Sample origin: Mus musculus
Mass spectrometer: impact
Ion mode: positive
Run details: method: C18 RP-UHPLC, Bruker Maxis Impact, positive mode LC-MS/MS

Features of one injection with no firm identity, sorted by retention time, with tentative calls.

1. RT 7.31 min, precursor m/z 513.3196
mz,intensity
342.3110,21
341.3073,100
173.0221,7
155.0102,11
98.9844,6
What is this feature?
Likely the lipid LPG 18:0 (C24H49O9P, [M+H]+).

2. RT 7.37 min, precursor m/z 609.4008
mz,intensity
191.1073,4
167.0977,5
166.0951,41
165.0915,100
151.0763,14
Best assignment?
Likely formula C34H56O9 ([M+H]+, ion C34H57O9+). Likely class: Prenol lipids.

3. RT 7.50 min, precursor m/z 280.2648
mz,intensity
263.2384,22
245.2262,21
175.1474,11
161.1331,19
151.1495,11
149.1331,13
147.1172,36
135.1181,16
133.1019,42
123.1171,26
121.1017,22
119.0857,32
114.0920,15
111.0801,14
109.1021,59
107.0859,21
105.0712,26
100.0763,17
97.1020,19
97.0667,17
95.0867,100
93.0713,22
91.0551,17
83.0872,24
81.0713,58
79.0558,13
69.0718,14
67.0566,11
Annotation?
A weak lead: FA 18:2 amide, C18H33NO, [M+H]+.

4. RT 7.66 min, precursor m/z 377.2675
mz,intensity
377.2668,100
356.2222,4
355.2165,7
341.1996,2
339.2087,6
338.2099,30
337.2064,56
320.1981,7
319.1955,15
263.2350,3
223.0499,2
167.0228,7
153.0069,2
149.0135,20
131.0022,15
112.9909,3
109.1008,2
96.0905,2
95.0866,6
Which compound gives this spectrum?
The ion is C21H38NaO4+. Another ion of the same compound would help confirm this. Some main peaks are unassigned, so the spectrum may be mixed.

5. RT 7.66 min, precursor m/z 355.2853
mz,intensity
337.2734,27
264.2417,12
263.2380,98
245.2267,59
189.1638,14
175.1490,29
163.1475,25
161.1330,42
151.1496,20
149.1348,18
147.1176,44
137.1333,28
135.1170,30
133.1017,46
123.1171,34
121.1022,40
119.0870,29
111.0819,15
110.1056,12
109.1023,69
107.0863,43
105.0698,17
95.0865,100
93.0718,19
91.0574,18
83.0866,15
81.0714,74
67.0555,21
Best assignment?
Likely formula C21H38O4 ([M+H]+, ion C21H39O4+).

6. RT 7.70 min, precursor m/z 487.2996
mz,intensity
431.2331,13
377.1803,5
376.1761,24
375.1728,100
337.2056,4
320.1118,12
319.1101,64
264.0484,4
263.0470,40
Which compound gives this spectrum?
[M+H]+ of C29H43O4P; best candidate, uncertain: CC(C)(C)c1cc2c(c(C(C)(C)C)c1)OP(=O)(O)Oc1c(cc(C(C)(C)C)cc1C(C)(C)C)C2. Likely class: Organic phosphoric acids and derivatives.
Candidates for C29H43O4P [M+H]+, with the chance of each: CC(C)(C)c1cc2c(c(C(C)(C)C)c1)OP(=O)(O)Oc1c(cc(C(C)(C)C)cc1C(C)(C)C)C2, p=0.53; CC(C)(C)c1ccc2c(C(C)(C)C)c1Cc1c(C(C)(C)C)ccc(c1C(C)(C)C)OP(=O)(O)O2, p=0.04; COP1(=O)Oc2c(cc(C(C)(C)C)cc2C(C)(C)C)-c2cc(C(C)(C)C)cc(C(C)(C)C)c2O1, p=0.04; CC(C)(C)c1cc2c(c(C(C)(C)C)c1)Cc1c(cc(C(C)(C)C)cc1C(C)(C)C)OP(=O)(O)O2, p=0.04; other, p=0.35

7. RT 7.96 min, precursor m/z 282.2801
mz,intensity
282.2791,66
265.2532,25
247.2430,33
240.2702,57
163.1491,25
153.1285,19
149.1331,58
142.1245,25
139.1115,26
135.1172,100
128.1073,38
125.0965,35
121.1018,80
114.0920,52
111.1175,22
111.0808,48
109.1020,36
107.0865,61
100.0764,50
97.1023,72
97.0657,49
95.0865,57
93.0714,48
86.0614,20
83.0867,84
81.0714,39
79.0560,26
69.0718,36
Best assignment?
A weak lead: FA 18:1 amide, C18H35NO, [M+H]+.

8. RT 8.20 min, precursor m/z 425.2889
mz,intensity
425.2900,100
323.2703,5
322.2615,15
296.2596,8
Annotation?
Ion formula probably C22H42NaO6+. Another ion of the same compound would help confirm this.
